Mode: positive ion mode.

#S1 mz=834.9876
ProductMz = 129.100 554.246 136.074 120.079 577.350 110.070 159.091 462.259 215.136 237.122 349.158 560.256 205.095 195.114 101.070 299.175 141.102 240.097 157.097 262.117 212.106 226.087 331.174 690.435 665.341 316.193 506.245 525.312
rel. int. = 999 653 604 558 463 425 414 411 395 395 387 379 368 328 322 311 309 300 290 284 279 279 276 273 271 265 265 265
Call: Low-mass fragments fit 159.091 C10H11N2+, 141.102 C7H13N2O+, 110.070 C5H8N3+, 101.070 C4H9N2O+. Often a marker: 159.091 (tryptophan immonium), 110.070 (histidine immonium); isomers are possible. Eluted at 6.1 min.

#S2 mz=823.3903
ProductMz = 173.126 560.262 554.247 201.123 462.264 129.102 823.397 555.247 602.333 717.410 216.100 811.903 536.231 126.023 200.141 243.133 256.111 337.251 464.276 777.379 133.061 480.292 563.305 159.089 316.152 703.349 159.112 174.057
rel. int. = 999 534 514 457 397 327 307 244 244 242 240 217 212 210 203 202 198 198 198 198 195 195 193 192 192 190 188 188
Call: Neutral losses: CH2O2 to 777.379. Eluted at 6.0 min.

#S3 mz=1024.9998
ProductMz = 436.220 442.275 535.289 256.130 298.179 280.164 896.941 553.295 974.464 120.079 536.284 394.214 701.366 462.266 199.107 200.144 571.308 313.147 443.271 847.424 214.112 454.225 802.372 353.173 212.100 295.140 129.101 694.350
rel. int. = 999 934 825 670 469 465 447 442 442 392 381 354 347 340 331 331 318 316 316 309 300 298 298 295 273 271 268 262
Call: No confident match or formula. Eluted at 6.1 min.

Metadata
Source: Mus musculus
Acquired on: maXis
Preparation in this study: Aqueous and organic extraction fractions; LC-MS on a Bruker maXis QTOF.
This injection: extract: aqueous
Study: Mouse dataset
